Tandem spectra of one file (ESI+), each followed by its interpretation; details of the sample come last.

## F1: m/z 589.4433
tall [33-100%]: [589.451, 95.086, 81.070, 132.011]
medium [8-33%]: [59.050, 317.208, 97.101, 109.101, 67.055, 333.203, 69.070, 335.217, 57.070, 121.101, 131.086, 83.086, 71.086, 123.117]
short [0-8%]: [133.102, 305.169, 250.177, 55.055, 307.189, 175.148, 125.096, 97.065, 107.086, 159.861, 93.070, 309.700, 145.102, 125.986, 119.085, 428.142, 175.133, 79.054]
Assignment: By mass alone: 109.101 C8H13+, 97.101 C7H13+, 95.086 C7H11+, 81.070 C6H9+, 69.070 C5H9+, 67.055 C5H7+, 59.050 C3H7O+, 57.070 C4H9+. Elutes at 9.3 min.

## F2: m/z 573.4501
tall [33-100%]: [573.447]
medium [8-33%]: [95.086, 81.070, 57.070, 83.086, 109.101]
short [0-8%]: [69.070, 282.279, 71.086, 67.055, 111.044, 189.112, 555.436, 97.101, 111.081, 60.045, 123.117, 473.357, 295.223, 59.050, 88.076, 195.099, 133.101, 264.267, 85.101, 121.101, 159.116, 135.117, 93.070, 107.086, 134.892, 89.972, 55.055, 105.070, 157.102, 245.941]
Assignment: Ion formula probably C34H62NaO5+. A better scan would help confirm this. Confidence 0.58. Elutes at 9.3 min.

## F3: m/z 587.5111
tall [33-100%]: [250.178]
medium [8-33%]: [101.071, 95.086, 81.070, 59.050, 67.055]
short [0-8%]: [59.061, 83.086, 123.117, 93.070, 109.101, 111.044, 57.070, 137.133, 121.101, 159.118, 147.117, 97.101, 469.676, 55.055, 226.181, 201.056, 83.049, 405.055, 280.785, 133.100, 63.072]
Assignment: By mass alone: 123.117 C9H15+, 101.071 C4H9N2O+, 95.086 C7H11+, 83.086 C6H11+, 81.070 C6H9+, 67.055 C5H7+, 59.061 C2H7N2+, 59.050 C3H7O+. Elutes at 9.3 min.

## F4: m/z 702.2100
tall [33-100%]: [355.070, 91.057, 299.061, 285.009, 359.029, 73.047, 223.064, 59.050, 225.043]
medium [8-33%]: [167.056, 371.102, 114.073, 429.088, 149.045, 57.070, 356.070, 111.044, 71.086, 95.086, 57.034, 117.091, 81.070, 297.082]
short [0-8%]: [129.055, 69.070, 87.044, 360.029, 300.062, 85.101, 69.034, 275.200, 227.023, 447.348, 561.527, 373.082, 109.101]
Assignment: Likely siloxane background ion. Confidence 0.95. Elutes at 9.3 min.

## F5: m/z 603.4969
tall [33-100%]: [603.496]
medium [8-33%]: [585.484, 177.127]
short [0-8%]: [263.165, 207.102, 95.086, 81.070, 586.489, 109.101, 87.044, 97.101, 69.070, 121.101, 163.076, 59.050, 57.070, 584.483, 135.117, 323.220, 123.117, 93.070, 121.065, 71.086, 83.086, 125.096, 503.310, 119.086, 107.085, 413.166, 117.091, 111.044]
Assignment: By mass alone: 121.101 C9H13+, 109.101 C8H13+, 97.101 C7H13+, 95.086 C7H11+, 87.044 C4H7O2+, 81.070 C6H9+, 69.070 C5H9+, 59.050 C3H7O+. Elutes at 9.3 min.

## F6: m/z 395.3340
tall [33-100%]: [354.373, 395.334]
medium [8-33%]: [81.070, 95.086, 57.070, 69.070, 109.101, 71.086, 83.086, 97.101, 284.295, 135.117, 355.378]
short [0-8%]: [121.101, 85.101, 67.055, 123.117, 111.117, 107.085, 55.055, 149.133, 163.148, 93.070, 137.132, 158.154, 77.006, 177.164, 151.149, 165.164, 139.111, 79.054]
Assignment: By mass alone: 109.101 C8H13+, 97.101 C7H13+, 95.086 C7H11+, 83.086 C6H11+, 81.070 C6H9+, 71.086 C5H11+, 69.070 C5H9+, 57.070 C4H9+. Elutes at 9.3 min.

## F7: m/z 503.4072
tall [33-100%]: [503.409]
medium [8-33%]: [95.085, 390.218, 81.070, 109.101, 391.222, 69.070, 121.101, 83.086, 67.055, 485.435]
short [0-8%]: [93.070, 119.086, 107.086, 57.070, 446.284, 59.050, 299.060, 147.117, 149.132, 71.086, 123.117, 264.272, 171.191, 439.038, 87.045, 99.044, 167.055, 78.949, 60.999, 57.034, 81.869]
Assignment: By mass alone: 121.101 C9H13+, 109.101 C8H13+, 95.085 C7H11+, 93.070 C7H9+, 83.086 C6H11+, 81.070 C6H9+, 69.070 C5H9+, 67.055 C5H7+. Elutes at 9.3 min.

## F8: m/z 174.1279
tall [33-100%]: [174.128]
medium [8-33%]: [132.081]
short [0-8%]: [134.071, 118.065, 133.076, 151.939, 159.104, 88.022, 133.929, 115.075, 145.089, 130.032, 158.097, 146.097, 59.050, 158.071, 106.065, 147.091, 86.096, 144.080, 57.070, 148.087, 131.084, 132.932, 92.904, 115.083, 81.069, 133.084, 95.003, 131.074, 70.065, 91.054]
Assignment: Neutral losses: C2H4 to 146.097, C3H6 to 132.081, C4H8 to 118.065. [M+H]+ of C12H15N; best candidate, uncertain: 2,2,4-Trimethyl-1,2-dihydroquinoline, CC1=CC(C)(C)Nc2ccccc21. Confidence 0.62. Elutes at 9.3 min.
Possible structures for C12H15N [M+H]+ (probability): 2,2,4-Trimethyl-1,2-dihydroquinoline, CC1=CC(C)(C)Nc2ccccc21: 0.62; none of these: 0.38

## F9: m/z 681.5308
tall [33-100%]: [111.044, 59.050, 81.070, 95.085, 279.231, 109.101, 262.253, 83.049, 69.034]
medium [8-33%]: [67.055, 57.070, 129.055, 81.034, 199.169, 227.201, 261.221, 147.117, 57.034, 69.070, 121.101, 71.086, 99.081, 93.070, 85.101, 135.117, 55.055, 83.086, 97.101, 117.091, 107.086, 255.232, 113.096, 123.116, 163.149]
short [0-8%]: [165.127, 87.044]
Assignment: Ion formula probably C40H73O8+. Another ion of the same compound would help confirm this. Confidence 0.52. Elutes at 9.3 min.

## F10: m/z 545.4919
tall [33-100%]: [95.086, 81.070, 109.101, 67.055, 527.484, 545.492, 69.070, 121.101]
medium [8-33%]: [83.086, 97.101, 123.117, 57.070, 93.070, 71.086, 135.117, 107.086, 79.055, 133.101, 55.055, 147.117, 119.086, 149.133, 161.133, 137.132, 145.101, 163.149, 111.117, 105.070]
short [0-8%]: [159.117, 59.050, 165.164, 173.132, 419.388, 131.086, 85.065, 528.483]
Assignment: A weak lead: FA 36:3;O2, C36H66O4, [M+H-H2O]+. Confidence 0.59. Elutes at 9.3 min.

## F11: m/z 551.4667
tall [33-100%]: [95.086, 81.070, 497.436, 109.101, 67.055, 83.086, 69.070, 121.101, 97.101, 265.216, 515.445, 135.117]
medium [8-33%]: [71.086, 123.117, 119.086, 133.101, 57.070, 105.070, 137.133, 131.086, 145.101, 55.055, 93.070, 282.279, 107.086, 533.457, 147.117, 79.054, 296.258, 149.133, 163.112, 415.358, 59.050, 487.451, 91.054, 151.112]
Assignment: Neutral losses: H2O to 533.457, 2 H2O to 515.445, 3 H2O to 497.436. Ion formula probably C34H63O5+. Confidence 0.69. Elutes at 9.3 min.

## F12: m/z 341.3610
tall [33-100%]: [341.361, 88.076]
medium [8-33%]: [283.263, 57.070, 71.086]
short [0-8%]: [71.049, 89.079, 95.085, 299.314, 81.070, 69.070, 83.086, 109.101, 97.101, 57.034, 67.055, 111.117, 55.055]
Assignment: Likely formula C22H45NO ([M+H]+, ion C22H46NO+). The selected precursor is its M+1 isotope peak. Confidence 0.81. Elutes at 9.3 min.

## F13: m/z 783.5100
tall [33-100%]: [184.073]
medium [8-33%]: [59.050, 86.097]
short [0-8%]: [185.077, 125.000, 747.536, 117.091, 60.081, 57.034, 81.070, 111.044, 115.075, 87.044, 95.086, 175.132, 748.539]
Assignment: By mass alone: 86.097 C5H12N+, 59.050 C3H7O+. Elutes at 9.4 min.

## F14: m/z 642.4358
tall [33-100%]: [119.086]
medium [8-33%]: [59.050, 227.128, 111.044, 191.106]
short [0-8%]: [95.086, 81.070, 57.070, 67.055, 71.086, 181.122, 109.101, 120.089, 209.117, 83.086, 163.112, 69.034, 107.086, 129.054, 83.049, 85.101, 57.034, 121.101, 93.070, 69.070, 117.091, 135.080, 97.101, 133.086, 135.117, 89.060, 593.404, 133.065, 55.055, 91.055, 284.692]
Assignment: Ion formula probably C38H60NO7+. Confidence 0.53. Elutes at 9.3 min.

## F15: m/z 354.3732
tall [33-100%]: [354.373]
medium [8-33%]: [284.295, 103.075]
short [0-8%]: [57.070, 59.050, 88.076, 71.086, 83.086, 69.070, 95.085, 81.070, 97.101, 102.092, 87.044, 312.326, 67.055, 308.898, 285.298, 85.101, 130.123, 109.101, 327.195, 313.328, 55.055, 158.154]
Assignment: Tentatively N-(3-methylbutyl)octadecanamide, CCCCCCCCCCCCCCCCCC(=O)NCCC(C)C or a related isomer (C23H47NO, [M+H]+). Confidence 0.51. Elutes at 9.3 min.
Possible structures for C23H47NO [M+H]+ (probability): N-(3-methylbutyl)octadecanamide, CCCCCCCCCCCCCCCCCC(=O)NCCC(C)C: 0.11; CCCCCCCCCCCCCCCCCC(=O)NCC(C)CC (in silico): 0.04; none of these: 0.85

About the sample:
Organism or sample type: Mus musculus
Acquired on: Q Exactive
Preparation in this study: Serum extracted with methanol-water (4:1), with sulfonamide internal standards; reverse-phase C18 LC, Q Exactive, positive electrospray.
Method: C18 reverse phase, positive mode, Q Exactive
Extract: methanol-water (4:1)
Strain: C57BL/6N
Health: healthy
Treatment: control (no sleep deprivation)
Material: serum
Title: ONR Primary - plasma
